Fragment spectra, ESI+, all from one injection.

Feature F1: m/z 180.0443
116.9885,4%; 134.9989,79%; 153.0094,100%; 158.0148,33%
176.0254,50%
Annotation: Reads as calcium adduct ion (CaC6H10N3O+). This scan alone may not settle the call. The spectrum may be mixed. Observed at 499 s. Energy setting: 35.

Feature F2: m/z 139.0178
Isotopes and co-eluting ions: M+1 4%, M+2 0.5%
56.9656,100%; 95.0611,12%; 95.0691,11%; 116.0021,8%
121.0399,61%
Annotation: Likely inorganic or metal-containing ion. This scan alone may not settle the call. Observed at 503 s. Energy setting: 35.

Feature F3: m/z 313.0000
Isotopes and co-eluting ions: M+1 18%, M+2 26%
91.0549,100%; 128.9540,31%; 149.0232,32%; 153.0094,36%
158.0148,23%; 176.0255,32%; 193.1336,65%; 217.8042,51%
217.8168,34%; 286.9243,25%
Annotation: Formula: undetermined. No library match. Observed at 502 s. Energy setting: 35.

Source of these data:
MS platform: Q Exactive
Run type: blank
Method: HILIC positive mode DDA
Study: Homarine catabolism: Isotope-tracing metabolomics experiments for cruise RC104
